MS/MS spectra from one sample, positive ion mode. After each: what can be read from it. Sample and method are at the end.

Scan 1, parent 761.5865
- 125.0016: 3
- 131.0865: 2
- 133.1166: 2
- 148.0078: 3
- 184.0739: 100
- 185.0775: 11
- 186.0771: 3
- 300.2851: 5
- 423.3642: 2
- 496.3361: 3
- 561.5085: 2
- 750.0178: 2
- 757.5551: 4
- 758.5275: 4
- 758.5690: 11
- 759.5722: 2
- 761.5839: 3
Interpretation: Tentatively the lipid PC 34:1 (C42H82NO8P, [M+H]+). The selected precursor is its M+1 isotope peak. Estimated probability 0.58. Elutes at 424 s.

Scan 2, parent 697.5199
- 107.0846: 10
- 108.0719: 9
- 111.0295: 8
- 115.0756: 10 <C6H11O2+>
- 119.0861: 100 <C9H11+>
- 120.0674: 16
- 120.0896: 20
- 135.0769: 8 <C4H11N2O3+>
- 160.9915: 8
- 161.1255: 8
- 178.0278: 8
- 184.0724: 12
- 235.1491: 9 <C18H19+>
- 245.1439: 8
- 363.1688: 16
- 364.1767: 12
- 409.2645: 11
- 413.3293: 8
- 457.3445: 8
- 514.4547: 43
- 515.4649: 14
- 653.4305: 9
Interpretation: Ion formula probably C37H75N2NaO6P+. Another ion of the same compound would help confirm this. Estimated probability 0.64. Elutes at 476 s.

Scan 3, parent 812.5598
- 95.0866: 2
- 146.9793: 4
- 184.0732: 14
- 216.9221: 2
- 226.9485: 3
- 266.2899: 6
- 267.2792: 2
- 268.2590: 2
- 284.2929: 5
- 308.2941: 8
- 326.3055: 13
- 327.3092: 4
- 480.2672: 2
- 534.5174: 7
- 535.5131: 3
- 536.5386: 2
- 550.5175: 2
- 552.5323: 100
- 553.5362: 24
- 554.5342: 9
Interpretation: Ion formula probably C41H83NO12P+. Elutes at 482 s.

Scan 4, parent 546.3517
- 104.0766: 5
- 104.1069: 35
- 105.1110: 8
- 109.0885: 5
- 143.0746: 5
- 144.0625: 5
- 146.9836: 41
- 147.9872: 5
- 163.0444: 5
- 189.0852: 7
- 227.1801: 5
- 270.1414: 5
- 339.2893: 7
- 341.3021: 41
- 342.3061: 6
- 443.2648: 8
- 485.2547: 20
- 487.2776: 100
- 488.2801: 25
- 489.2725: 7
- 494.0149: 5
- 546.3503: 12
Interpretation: Composition C26H54NNaO7P+; not identified further. Another ion of the same compound would help confirm this. Elutes at 341 s.

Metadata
Source: Mus musculus
Acquired on: impact
Sample: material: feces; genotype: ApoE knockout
Project: ApoE-Knockout Mice Hypoxia Antibiotics
Tags: Fecal, Mouse, Hypoxia
Repository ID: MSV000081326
